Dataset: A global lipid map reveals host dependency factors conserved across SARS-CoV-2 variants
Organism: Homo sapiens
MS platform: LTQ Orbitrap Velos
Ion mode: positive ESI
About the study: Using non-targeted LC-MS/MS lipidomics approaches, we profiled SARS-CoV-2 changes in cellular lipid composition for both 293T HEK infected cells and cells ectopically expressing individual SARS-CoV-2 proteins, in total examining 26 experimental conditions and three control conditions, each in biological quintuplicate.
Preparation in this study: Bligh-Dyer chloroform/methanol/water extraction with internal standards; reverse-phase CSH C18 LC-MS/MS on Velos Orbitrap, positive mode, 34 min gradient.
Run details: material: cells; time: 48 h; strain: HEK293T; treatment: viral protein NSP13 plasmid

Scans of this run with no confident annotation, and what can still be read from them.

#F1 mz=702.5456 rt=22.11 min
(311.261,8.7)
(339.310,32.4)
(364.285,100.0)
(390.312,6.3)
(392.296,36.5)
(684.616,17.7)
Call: Tentative composition C39H77NO7P+. This scan alone may not settle the call.

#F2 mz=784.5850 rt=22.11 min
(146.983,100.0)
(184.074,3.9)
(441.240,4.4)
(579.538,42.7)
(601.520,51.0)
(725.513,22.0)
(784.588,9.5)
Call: Tentative composition C42H84NNaO8P+. Confidence 0.63.
Fragment ions: m/z 146.983 C2H5NaO4P+; m/z 441.240 C21H39NaO6P+; m/z 579.538 C37H71O4+; m/z 725.513 C39H75NaO8P+ loss of C3H9N; m/z 784.588 C42H84NNaO8P+ precursor

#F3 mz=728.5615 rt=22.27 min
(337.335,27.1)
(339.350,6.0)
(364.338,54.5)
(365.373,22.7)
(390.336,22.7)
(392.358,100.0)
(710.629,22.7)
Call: Tentative composition C41H79NO7P+. This scan alone may not settle the call. Confidence 0.79.

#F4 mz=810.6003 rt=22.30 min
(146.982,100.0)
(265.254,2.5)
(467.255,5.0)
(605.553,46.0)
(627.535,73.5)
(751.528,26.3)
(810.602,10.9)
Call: Tentative composition C44H86NNaO8P+. This scan alone may not settle the call. Confidence 0.84.
Fragment ions: m/z 146.982 C2H5NaO4P+; m/z 467.255 C23H41NaO6P+; m/z 605.553 C39H73O4+; m/z 627.535 C39H72NaO4+; m/z 751.528 C41H77NaO8P+ loss of C3H9N; m/z 810.602 C44H86NNaO8P+ precursor

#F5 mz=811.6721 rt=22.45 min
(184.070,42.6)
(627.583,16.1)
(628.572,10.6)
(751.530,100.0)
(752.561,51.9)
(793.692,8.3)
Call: Tentative composition C47H92N2O6P+. Some main peaks are unassigned, so the spectrum may be mixed.

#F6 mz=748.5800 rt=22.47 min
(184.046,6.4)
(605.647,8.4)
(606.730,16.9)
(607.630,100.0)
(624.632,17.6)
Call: Tentative composition C41H81NO8P+. The selected precursor is its M+2 isotope peak. Confidence 0.56.

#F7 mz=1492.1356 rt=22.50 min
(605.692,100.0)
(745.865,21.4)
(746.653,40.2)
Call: Tentative composition C82H161N2O16P2+. This ion alone may not settle the call. Some main peaks are unassigned, so the spectrum may be mixed.

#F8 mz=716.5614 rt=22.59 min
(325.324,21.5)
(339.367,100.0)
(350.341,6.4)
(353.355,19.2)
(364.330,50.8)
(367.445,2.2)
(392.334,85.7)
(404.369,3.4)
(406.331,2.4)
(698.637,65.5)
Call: Tentative composition C40H79NO7P+. This scan alone may not settle the call. Some main peaks are unassigned, so the spectrum may be mixed.

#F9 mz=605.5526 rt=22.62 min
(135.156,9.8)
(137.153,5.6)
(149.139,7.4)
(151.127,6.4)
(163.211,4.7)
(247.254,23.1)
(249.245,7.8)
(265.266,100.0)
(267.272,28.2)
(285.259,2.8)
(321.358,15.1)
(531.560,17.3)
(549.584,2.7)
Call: Tentative composition C39H73O4+. This scan alone may not settle the call. Some main peaks are unassigned, so the spectrum may be mixed.

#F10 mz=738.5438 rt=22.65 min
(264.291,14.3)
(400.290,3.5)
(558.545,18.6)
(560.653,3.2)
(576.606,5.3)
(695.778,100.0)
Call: Composition C40H78NNaO7P+; not identified further. This scan alone may not settle the call. Some main peaks are unassigned, so the spectrum may be mixed.

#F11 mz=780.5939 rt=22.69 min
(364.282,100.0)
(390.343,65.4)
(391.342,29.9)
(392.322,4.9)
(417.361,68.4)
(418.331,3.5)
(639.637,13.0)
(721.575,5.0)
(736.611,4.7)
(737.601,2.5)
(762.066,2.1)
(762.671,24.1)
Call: Tentative composition C45H83NO7P+.

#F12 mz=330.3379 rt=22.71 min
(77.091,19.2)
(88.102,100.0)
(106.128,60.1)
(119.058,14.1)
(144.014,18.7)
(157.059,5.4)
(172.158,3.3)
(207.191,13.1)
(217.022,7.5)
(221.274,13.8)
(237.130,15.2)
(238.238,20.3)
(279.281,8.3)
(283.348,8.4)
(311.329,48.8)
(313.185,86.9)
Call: Tentative composition C20H44NO2+. Some main peaks are unassigned, so the spectrum may be mixed.

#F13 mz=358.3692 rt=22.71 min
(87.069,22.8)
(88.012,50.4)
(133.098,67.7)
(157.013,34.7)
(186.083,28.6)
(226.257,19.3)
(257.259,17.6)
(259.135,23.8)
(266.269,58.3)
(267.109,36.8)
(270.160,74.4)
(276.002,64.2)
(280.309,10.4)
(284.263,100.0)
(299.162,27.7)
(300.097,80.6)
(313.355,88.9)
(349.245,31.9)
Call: Tentative composition C22H48NO2+. Some main peaks are unassigned, so the spectrum may be mixed.

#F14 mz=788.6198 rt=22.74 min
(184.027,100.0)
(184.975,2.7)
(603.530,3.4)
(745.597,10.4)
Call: Tentative composition C44H87NO8P+.

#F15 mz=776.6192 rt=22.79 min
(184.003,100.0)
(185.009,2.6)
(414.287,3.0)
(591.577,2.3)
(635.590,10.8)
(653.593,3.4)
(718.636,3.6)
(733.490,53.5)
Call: Tentative composition C43H87NO8P+. This scan alone may not settle the call.

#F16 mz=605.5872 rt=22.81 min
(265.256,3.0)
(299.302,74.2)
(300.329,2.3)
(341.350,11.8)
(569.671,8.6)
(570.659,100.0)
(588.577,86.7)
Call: Likely inorganic or metal-containing ion. Confidence 0.80.

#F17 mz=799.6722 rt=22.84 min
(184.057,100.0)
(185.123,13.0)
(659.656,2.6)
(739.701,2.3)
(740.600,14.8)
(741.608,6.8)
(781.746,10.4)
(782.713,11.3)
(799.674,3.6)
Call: Tentative composition C46H92N2O6P+. This scan alone may not settle the call. Some main peaks are unassigned, so the spectrum may be mixed.

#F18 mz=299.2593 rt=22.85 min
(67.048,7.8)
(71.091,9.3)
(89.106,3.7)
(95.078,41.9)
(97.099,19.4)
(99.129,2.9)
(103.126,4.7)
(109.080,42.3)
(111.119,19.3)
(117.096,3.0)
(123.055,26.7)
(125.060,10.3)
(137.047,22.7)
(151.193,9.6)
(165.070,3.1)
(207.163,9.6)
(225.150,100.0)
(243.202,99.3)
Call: Composition C18H35O3+; not identified further. This scan alone may not settle the call. Some main peaks are unassigned, so the spectrum may be mixed.

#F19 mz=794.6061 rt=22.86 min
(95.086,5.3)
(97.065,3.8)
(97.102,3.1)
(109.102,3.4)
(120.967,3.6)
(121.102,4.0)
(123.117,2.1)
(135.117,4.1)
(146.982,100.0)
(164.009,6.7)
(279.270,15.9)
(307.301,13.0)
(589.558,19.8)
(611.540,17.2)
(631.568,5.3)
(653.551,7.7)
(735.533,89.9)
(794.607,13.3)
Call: Tentatively the lipid PC O-36:2 (C44H86NO7P, [M+Na]+). Confidence 0.65.
Fragment ions: m/z 95.086 C7H11+; m/z 121.102 C9H13+; m/z 135.117 C10H15+; m/z 146.982 C2H5NaO4P+; m/z 164.009 C2H8NNaO4P+; m/z 279.270 C19H35O+; m/z 307.301 C21H39O+; m/z 589.558 C39H73O3+; m/z 611.540 C39H72NaO3+; m/z 735.533 C41H77NaO7P+ loss of C3H9N; m/z 794.607 C44H86NNaO7P+ precursor

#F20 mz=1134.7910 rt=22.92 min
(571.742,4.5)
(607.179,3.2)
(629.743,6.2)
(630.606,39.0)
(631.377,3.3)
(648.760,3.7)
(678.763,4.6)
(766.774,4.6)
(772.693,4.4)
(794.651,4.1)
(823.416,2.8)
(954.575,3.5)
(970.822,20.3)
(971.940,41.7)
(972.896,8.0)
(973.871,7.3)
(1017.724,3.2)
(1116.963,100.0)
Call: Tentative composition C60H112NO18+. This scan alone may not settle the call.

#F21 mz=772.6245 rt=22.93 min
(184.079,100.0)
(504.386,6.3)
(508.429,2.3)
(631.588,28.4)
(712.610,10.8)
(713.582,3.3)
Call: Composition C44H87NO7P+; not identified further. Some main peaks are unassigned, so the spectrum may be mixed.

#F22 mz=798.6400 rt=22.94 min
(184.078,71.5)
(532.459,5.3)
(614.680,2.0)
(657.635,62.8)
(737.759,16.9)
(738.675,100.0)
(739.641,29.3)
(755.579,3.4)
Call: Tentative composition C46H89NO7P+. Some main peaks are unassigned, so the spectrum may be mixed.

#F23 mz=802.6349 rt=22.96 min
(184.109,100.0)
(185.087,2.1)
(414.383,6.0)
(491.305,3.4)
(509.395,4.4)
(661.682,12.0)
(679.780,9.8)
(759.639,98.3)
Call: Tentative composition C45H89NO8P+. This scan alone may not settle the call. Some main peaks are unassigned, so the spectrum may be mixed.

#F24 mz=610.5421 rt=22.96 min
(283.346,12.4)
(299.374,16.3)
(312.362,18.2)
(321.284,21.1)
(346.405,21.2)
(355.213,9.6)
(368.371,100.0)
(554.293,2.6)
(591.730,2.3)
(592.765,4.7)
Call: Composition C37H72NO5+; not identified further. This scan alone may not settle the call.

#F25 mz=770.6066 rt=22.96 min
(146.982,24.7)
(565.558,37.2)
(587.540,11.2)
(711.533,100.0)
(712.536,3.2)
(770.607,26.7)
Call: Ion C42H86NNaO7P+, likely [M+Na]+ of C42H86NO7P; structure open. Likely class: Glycerophospholipids. Confidence 0.87.
Fragment ions: m/z 146.982 C2H5NaO4P+; m/z 565.558 C37H73O3+; m/z 587.540 C37H72NaO3+; m/z 711.533 C39H77NaO7P+ loss of C3H9N; m/z 770.607 C42H86NNaO7P+ precursor
